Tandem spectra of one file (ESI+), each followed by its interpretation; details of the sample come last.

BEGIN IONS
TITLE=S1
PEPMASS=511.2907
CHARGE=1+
70.0655 93 C4H8N+
86.0966 27 C5H12N+
127.0868 100 C6H11N2O+
155.0817 68 C7H11N2O2+
183.1496 6 C10H19N2O+
187.1083 49 C8H15N2O3+
213.1243 6 C10H17N2O3+
244.1298 29 C10H18N3O4+
250.1552 8 C13H20N3O2+
511.2891 6 C23H39N6O7+ precursor
END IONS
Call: Best ion formula, uncertain: C23H39N6O7+. (p = 0.58). Observed at 144 s.
Possible structures for C23H38N6O7 [M+H]+ (probability): CC(C)CC(NC(=O)C1CCCN1C(=O)CN)C(=O)NCC(=O)N1CCCC1C(=O)NC(C)C(=O)O (in silico) (0.10); other (0.90)

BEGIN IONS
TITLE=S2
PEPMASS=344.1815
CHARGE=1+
70.0655 34 C4H8N+
86.0966 23 C5H12N+
116.0707 100 C5H10NO2+
141.1022 5 C7H13N2O+
156.1021 5 C8H14NO2+
185.0923 4 C8H13N2O3+
201.1236 47 C9H17N2O3+
229.1188 5 C10H17N2O4+
END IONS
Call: [M+H]+ of C15H25N3O6; a weak lead is Asp-Ile-Pro, CCC(C)C(NC(=O)C(N)CC(=O)O)C(=O)N1CCCC1C(=O)O or something close to it. Likely class: Carboxylic acids and derivatives. (p = 0.58). Observed at 104 s.
Possible structures for C15H25N3O6 [M+H]+ (probability): Asp-Ile-Pro, CCC(C)C(NC(=O)C(N)CC(=O)O)C(=O)N1CCCC1C(=O)O (0.58); Asp-Leu-Pro, CC(C)CC(NC(=O)C(N)CC(=O)O)C(=O)N1CCCC1C(=O)O (0.05); other (0.37)

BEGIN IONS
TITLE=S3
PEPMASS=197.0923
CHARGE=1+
70.0655 18 C4H8N+
72.0812 9 C4H10N+
84.0446 15 C4H6NO+
86.0966 12
124.1125 4
129.0659 5 C5H9N2O2+ (C4H4O lost)
141.0660 8 C6H9N2O2+ (C3H4O lost)
150.9513 3
169.1336 10
197.0923 100 C9H13N2O3+ precursor
END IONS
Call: Best ion formula, uncertain: C9H13N2O3+. (p = 0.89). Observed at 114 s.

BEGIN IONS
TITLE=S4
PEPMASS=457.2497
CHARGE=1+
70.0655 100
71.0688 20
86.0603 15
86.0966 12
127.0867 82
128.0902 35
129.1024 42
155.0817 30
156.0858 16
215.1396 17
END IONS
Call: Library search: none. No confident formula. Low-mass fragments fit 155.0817 C7H11N2O2+, 129.1024 C6H13N2O+, 127.0867 C6H11N2O+, 86.0966 C5H12N+, 86.0603 C4H8NO+, 70.0655 C4H8N+. Observed at 129 s.

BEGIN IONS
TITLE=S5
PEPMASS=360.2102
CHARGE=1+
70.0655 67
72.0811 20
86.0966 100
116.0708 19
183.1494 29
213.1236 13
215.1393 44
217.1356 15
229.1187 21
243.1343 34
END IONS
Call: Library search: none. No confident formula. Low-mass fragments fit 116.0708 C5H10NO2+, 86.0966 C5H12N+, 72.0811 C4H10N+, 70.0655 C4H8N+. Observed at 134 s.

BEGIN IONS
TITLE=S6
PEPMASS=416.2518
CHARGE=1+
70.0656 15 C4H8N+
72.0812 12 C4H10N+
86.0966 100 C5H12N+
110.0713 5 C5H8N3+
129.1023 18 C6H13N2O+
143.1184 5 C7H15N2O+
147.0766 6 C5H11N2O3+
157.0974 8 C7H13N2O2+
171.1130 10 C8H15N2O2+
260.1610 13 C11H22N3O4+
END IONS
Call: Ion C18H34N5O6+, likely [M+H]+ of C18H33N5O6; structure open. This scan alone may not settle the call. (p = 0.81). Observed at 111 s.

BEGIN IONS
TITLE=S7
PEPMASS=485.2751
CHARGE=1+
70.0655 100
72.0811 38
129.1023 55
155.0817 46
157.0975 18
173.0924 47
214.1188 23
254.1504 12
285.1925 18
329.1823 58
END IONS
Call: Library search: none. No confident formula. Low-mass fragments fit 173.0924 C7H13N2O3+, 157.0975 C7H13N2O2+, 155.0817 C7H11N2O2+, 129.1023 C6H13N2O+, 72.0811 C4H10N+, 70.0655 C4H8N+. Observed at 121 s.

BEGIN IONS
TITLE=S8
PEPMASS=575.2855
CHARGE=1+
70.0655 100 C4H8N+
98.0602 7 C5H8NO+
115.0870 5 C5H11N2O+
120.0810 30 C8H10N+
216.0984 5 C8H14N3O4+
217.1338 31 C13H17N2O+
226.1198 9 C10H16N3O3+
245.1288 13 C14H17N2O2+
331.1617 13 C13H23N4O6+
428.2126 5
END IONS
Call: [M+H]+ of C27H38N6O8; probably NC(=O)CCC(NC(=O)C1CCCN1C(=O)C1CCCN1C(=O)C(N)Cc1ccccc1)C(=O)NC(CO)C(=O)O or a near isomer. Likely class: Polypeptides. (p = 0.74). Observed at 138 s.
Possible structures for C27H38N6O8 [M+H]+ (probability): NC(=O)CCC(NC(=O)C1CCCN1C(=O)C1CCCN1C(=O)C(N)Cc1ccccc1)C(=O)NC(CO)C(=O)O (0.74); other (0.26)

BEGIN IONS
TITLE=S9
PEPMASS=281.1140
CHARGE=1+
70.0292 31 C3H4NO+
74.0240 8 C2H4NO2+
120.0809 100 C8H10N+
166.0865 37 C9H12NO2+
189.1022 5 C11H13N2O+ (C2H4O4 lost)
235.1081 41 C12H15N2O3+ (CH2O2 lost)
281.1139 13 C13H17N2O5+ precursor
END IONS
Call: [M+H]+ of C13H16N2O5; best candidate, uncertain: beta-aspartyl-phenylalanine, NC(CC(=O)NC(Cc1ccccc1)C(=O)O)C(=O)O. (p = 0.62). Observed at 112 s.
Possible structures for C13H16N2O5 [M+H]+ (probability): beta-aspartyl-phenylalanine, NC(CC(=O)NC(Cc1ccccc1)C(=O)O)C(=O)O (0.62); Asp-Phe, NC(CC(=O)O)C(=O)NC(Cc1ccccc1)C(=O)O (0.05); other (0.33)

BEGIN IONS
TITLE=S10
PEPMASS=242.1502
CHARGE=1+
84.0446 33 C4H6NO+
86.0966 76 C5H12N+
129.0660 28 C5H9N2O2+
141.0659 8 C6H9N2O2+
197.1287 100 C10H17N2O2+ (CH3NO lost)
225.1237 92 C11H17N2O3+ (NH3 lost)
END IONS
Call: [M+H]+ of C11H19N3O3; a weak lead is CC(C)CC1NC(=O)C(CCC(N)=O)NC1=O or something close to it. Likely class: Carboxylic acids and derivatives. (p = 0.64). Observed at 112 s.
Possible structures for C11H19N3O3 [M+H]+ (probability): CC(C)CC1NC(=O)C(CCC(N)=O)NC1=O (0.64); 3-(5-butan-2-yl-3,6-dioxopiperazin-2-yl)propanamide, CCC(C)C1NC(=O)C(CCC(N)=O)NC1=O (in silico) (0.03); other (0.33)

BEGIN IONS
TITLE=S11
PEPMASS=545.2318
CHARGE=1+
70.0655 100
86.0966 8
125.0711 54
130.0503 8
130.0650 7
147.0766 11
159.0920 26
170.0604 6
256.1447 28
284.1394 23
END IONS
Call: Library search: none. Candidate ion formulas, none certain: C19H37N4O14+ (score 0.08, explains 96%). Low-mass fragments fit 159.0920 C10H11N2+, 147.0766 C5H11N2O3+, 130.0650 C9H8N+, 130.0503 C5H8NO3+, 125.0711 C6H9N2O+, 86.0966 C5H12N+, 70.0655 C4H8N+. Observed at 108 s.

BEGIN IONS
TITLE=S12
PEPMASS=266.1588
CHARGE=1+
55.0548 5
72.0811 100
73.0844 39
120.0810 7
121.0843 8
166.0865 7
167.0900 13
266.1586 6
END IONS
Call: [M+H]+ of C14H20N2O3; a weak lead is Valylphenylalanine, CC(C)C(N)C(=O)NC(Cc1ccccc1)C(=O)O or something close to it. Likely class: Carboxylic acids and derivatives. What was isolated is the M+1 isotope of that ion. (p = 0.62). Observed at 108 s.

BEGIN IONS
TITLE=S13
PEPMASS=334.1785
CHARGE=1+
70.0655 48 C4H8N+
86.0966 100 C5H12N+
116.0708 17 C5H10NO2+
120.0809 15 C8H10N+
141.1024 15 C7H13N2O+
150.0585 36
157.1338 41 C8H17N2O+
185.1288 29 C9H17N2O2+
188.0710 13 C11H10NO2+
221.0955 24 C16H13O+
END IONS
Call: Best ion formula, uncertain: C17H24N3O4+. (p = 0.64). Observed at 117 s.

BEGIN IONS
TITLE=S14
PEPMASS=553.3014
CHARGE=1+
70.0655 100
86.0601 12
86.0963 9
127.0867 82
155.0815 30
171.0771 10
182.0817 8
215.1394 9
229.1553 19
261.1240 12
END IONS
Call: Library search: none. No confident formula. Low-mass fragments fit 171.0771 C7H11N2O3+, 155.0815 C7H11N2O2+, 127.0867 C6H11N2O+, 86.0963 C5H12N+, 86.0601 C4H8NO+, 70.0655 C4H8N+. Observed at 143 s.

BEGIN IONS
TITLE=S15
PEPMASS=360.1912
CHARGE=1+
70.0655 71 C4H8N+
72.0811 30 C4H10N+
86.0966 100 C5H12N+
116.0707 50 C5H10NO2+
169.1337 29 C9H17N2O+
213.1235 24 C10H17N2O3+
215.1394 34 C10H19N2O3+
217.1361 36
229.1186 26 C10H17N2O4+
243.1341 31 C11H19N2O4+
END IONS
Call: [M+H]+ of C19H25N3O4; a weak lead is Pro-Phe-Pro, O=C(NC(Cc1ccccc1)C(=O)N1CCCC1C(=O)O)C1CCCN1 or something close to it. (p = 0.52). Observed at 129 s.
Possible structures for C19H25N3O4 [M+H]+ (probability): Pro-Phe-Pro, O=C(NC(Cc1ccccc1)C(=O)N1CCCC1C(=O)O)C1CCCN1 (0.29); Phe-Pro-Pro, NC(Cc1ccccc1)C(=O)N1CCCC1C(=O)N1CCCC1C(=O)O (0.06); other (0.65)

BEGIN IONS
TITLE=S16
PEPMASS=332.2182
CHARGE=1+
72.0811 21 C4H10N+
74.0604 27 C3H8NO+
86.0966 97 C5H12N+
142.1227 23 C8H16NO+
167.0817 17 C8H11N2O2+
173.1287 100 C8H17N2O2+
187.1443 46 C9H19N2O2+
201.1236 31 C9H17N2O3+
215.1394 37 C10H19N2O3+
219.1343 39 C9H19N2O4+
END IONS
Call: Ion C15H30N3O5+, likely [M+H]+ of C15H29N3O5; structure open. (p = 0.99). Observed at 110 s.
Possible structures for C15H29N3O5 [M+H]+ (probability): Thr-Val-Leu, CC(C)CC(NC(=O)C(NC(=O)C(N)C(C)O)C(C)C)C(=O)O (0.20); Thr-Val-Ile, CCC(C)C(NC(=O)C(NC(=O)C(N)C(C)O)C(C)C)C(=O)O (0.14); other (0.66)

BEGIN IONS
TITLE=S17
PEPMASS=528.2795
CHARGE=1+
70.0655 100 C4H8N+
84.0445 21 C4H6NO+
86.0967 28 C5H12N+
112.0870 18 C5H10N3+
116.0710 13 C5H10NO2+
127.0869 18 C6H11N2O+
187.1076 22 C8H15N2O3+
358.1818 12
415.1942 22 C16H27N6O7+
528.2783 34 C22H38N7O8+ precursor
END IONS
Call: Best ion formula, uncertain: C22H38N7O8+. (p = 0.53). Observed at 123 s.

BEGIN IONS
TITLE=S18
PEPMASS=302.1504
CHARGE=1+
70.0655 100 C4H8N+
72.0811 15 C4H10N+
136.0758 6 C8H10NO+
143.1180 12 C7H15N2O+
171.1128 6 C8H15N2O2+
188.0708 8 C11H10NO2+
205.0973 7 C11H13N2O2+ (C5H7NO lost)
223.9437 6
261.1237 8 C14H17N2O3+ (C2H3N lost)
302.1501 20 C16H20N3O3+ precursor
END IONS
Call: [M+H]+ of C16H19N3O3; probably prolyltryptophan, O=C(O)C(Cc1c[nH]c2ccccc12)NC(=O)C1CCCN1 or a near isomer. Likely class: Carboxylic acids and derivatives. (p = 0.71). Observed at 136 s.
Possible structures for C16H19N3O3 [M+H]+ (probability): prolyltryptophan, O=C(O)C(Cc1c[nH]c2ccccc12)NC(=O)C1CCCN1 (0.71); other (0.29)

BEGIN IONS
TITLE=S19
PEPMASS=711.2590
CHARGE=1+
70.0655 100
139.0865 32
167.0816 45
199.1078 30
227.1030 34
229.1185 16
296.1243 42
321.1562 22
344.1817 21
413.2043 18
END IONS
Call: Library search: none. No confident formula. Low-mass fragments fit 167.0816 C8H11N2O2+, 139.0865 C7H11N2O+, 70.0655 C4H8N+. Observed at 127 s.

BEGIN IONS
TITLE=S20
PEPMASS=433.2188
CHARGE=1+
70.0655 81 C4H8N+
72.0811 20 C4H10N+
84.0446 19 C4H6NO+
86.0966 40 C5H12N+
112.0870 19 C5H10N3+
120.0809 37 C8H10N+
166.0867 22 C9H12NO2+
268.1405 17 C11H18N5O3+
286.1515 100 C11H20N5O4+
433.2194 86 C20H29N6O5+ precursor
END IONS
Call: Ion C20H29N6O5+, likely [M+H]+ of C20H28N6O5; structure open. (p = 0.85). Observed at 110 s.
Possible structures (probability): N=C(N)NCCCC(NC(=O)C1CCC(=O)N1)C(=O)NC(Cc1ccccc1)C(=O)O as [M+H]+ (in silico) (0.16); Glu-Arg-Phe, NC(N)=NCCCC(NC(=O)C(N)CCC(=O)O)C(=O)NC(Cc1ccccc1)C(=O)O as [M+H-H2O]+ (0.05); other (0.79)

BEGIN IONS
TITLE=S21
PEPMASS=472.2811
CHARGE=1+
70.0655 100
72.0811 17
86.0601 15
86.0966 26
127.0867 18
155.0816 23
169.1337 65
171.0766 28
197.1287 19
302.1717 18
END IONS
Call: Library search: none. Candidate ion formulas, none certain: C26H38N3O5+ (score 0.44, explains 97%). Low-mass fragments fit 171.0766 C7H11N2O3+, 169.1337 C9H17N2O+, 155.0816 C7H11N2O2+, 127.0867 C6H11N2O+, 86.0966 C5H12N+, 86.0601 C4H8NO+, 72.0811 C4H10N+, 70.0655 C4H8N+. Observed at 146 s.

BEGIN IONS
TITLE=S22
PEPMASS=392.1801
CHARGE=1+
70.0655 100 C4H8N+
86.0966 14 C5H12N+
116.0708 14 C5H10NO2+
120.0809 34 C8H10N+
136.0759 11 C8H10NO+
148.0605 5 C5H10NO4+
217.1340 16 C13H17N2O+
245.1126 77 C10H17N2O5+
249.1599 8 C14H21N2O2+
392.1820 11 C19H26N3O6+ precursor
END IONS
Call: Ion C19H26N3O6+, likely [M+H]+ of C19H25N3O6; structure open. (p = 0.78). Observed at 117 s.
Possible structures for C19H25N3O6 [M+H]+ (probability): Pro-Phe-Glu, O=C(O)CCC(NC(=O)C(Cc1ccccc1)NC(=O)C1CCCN1)C(=O)O (0.09); Pro-Glu-Phe, O=C(O)CCC(NC(=O)C1CCCN1)C(=O)NC(Cc1ccccc1)C(=O)O (0.09); COC(=O)C(CC(=O)O)NC(=O)C1CCCN1C(=O)C(N)Cc1ccccc1 (in silico) (0.03); other (0.79)

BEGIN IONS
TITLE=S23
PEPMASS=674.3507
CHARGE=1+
70.0655 62 C4H8N+
130.0500 4 C5H8NO3+
147.0765 30 C5H11N2O3+
227.1030 6 C10H15N2O4+
233.1286 16 C13H17N2O2+
244.1296 100 C10H18N3O4+
261.1236 6 C14H17N2O3+
END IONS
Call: [M+H]+ of C32H47N7O9; a weak lead is CC(N)C(=O)NC(C(=O)N1CCCC1C(=O)NC(Cc1ccc(O)cc1)C(=O)N1CCCC1C(=O)NC(CCC(N)=O)C(=O)O)C(C)C or something close to it. Likely class: Carboxylic acids and derivatives. (p = 0.56). Observed at 123 s.
Possible structures for C32H47N7O9 [M+H]+ (probability): CC(N)C(=O)NC(C(=O)N1CCCC1C(=O)NC(Cc1ccc(O)cc1)C(=O)N1CCCC1C(=O)NC(CCC(N)=O)C(=O)O)C(C)C (0.56); other (0.44)

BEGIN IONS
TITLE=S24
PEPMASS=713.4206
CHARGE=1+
70.0655 100 C4H8N+
84.0810 17 C5H10N+
115.0867 36 C5H11N2O+
129.1024 28 C6H13N2O+
148.0608 10 C5H10NO4+
197.1289 7 C10H17N2O2+
198.1240 19 C9H16N3O2+
226.1189 81 C10H16N3O3+
339.2031 10
486.2558 8 C21H36N5O8+
END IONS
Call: Ion C32H57N8O10+, likely [M+H]+ of C32H56N8O10; structure open. Likely class: Carboxylic acids and derivatives. (p = 0.85). Observed at 121 s.

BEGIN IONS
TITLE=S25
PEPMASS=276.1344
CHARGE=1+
99.0554 9 C4H7N2O+
120.0809 16 C8H10N+
132.0809 5 C9H10N+
146.0602 11 C9H8NO+
188.0708 100 C11H10NO2+ (C3H8N2O lost)
205.0975 51 C11H13N2O2+ (C3H5NO lost)
230.1291 5 C13H16N3O+ (CH2O2 lost)
231.1130 7 C13H15N2O2+ (CH3NO lost)
259.1079 9 C14H15N2O3+ (NH3 lost)
276.1346 13 C14H18N3O3+ precursor
END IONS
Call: [M+H]+ of C14H17N3O3; a weak lead is Alanyl-tryptophan, CC(N)C(=O)NC(Cc1c[nH]c2ccccc12)C(=O)O or something close to it. Likely class: Carboxylic acids and derivatives. (p = 0.69). Observed at 109 s.
Possible structures for C14H17N3O3 [M+H]+ (probability): Alanyl-tryptophan, CC(N)C(=O)NC(Cc1c[nH]c2ccccc12)C(=O)O (0.69); CC(N)C(=O)NC(Cc1cc2ccccc2[nH]1)C(=O)O (0.04); other (0.27)

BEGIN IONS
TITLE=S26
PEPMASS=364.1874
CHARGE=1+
70.0655 100 C4H8N+
74.0604 8 C3H8NO+
86.0965 10 C5H12N+
120.0807 8 C8H10N+
166.0864 8 C9H12NO2+
171.0773 5 C7H11N2O3+
171.1130 28 C8H15N2O2+
199.1081 20 C9H15N2O3+
267.1341 13 C13H19N2O4+ (C5H7NO lost)
364.1865 7 C18H26N3O5+ precursor
END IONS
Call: [M+H]+ of C18H25N3O5; probably Pro-Thr-Phe, CC(O)C(NC(=O)C1CCCN1)C(=O)NC(Cc1ccccc1)C(=O)O or a near isomer. (p = 0.71). Observed at 137 s.
Possible structures for C18H25N3O5 [M+H]+ (probability): Pro-Thr-Phe, CC(O)C(NC(=O)C1CCCN1)C(=O)NC(Cc1ccccc1)C(=O)O (0.71); other (0.29)

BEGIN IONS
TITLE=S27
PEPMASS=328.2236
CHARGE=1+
70.0655 100 C4H8N+
72.0811 24 C4H10N+
86.0966 15 C5H12N+
116.0707 24 C5H10NO2+
169.1337 31 C9H17N2O+
183.1494 6 C10H19N2O+
185.1650 12 C10H21N2O+
197.1286 20 C10H17N2O2+
229.1550 83 C11H21N2O3+ (C5H9NO lost)
328.2235 15 C16H30N3O4+ precursor
END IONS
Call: [M+H]+ of C16H29N3O4; a weak lead is Diprotin B, CC(C)CC(NC(=O)C1CCCN1C(=O)C(N)C(C)C)C(=O)O or something close to it. Likely class: Carboxylic acids and derivatives. (p = 0.52). Observed at 142 s.
Possible structures for C16H29N3O4 [M+H]+ (probability): Diprotin B, CC(C)CC(NC(=O)C1CCCN1C(=O)C(N)C(C)C)C(=O)O (0.30); CCC(C)C(NC(=O)C1CCCN1C(=O)C(N)C(C)C)C(=O)O (0.11); other (0.59)

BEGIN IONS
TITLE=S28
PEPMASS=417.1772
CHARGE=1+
70.0655 100 C4H8N+
72.0811 12 C4H10N+
86.0966 87 C5H12N+
125.0711 45 C6H9N2O+
159.0919 29 C10H11N2+
187.0717 16 C7H11N2O4+
231.1705 13
256.1448 29 C15H18N3O+
284.1397 24 C16H18N3O2+
303.0979 21 C15H15N2O5+
END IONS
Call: [M+H]+ of C20H24N4O6; probably O=C(O)CC(NC(=O)C(Cc1c[nH]c2ccccc12)NC(=O)C1CCCN1)C(=O)O or a near isomer. Likely class: Peptidomimetics. (p = 0.73). Observed at 119 s.
Possible structures for C20H24N4O6 [M+H]+ (probability): O=C(O)CC(NC(=O)C(Cc1c[nH]c2ccccc12)NC(=O)C1CCCN1)C(=O)O (0.73); other (0.27)

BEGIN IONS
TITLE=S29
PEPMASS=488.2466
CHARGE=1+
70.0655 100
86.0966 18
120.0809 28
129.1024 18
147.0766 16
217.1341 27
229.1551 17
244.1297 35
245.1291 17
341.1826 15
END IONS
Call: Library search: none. No confident formula. Low-mass fragments fit 147.0766 C5H11N2O3+, 129.1024 C6H13N2O+, 120.0809 C8H10N+, 86.0966 C5H12N+, 70.0655 C4H8N+. Observed at 103 s.

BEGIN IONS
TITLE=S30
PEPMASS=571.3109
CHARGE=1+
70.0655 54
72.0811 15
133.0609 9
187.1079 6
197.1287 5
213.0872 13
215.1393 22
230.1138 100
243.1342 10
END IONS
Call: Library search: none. No confident formula. Low-mass fragments fit 72.0811 C4H10N+, 70.0655 C4H8N+. Observed at 136 s.

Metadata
Organism or sample type: Bacteroides thetaiotaomicron
Instrument: Q Exactive
Preparation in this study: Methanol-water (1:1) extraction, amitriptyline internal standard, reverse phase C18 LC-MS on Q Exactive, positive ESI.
Time: 12 h
Dose: 100 uL
Strain: VPI-5482
Method: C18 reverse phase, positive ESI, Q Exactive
Material: culture supernatant
Setting: anaerobic
Extract: methanol-water (1:1)
Treatment: phloretin
Medium: diluted BHI
Dataset: Bacteroides thetaiotaomicron
MassIVE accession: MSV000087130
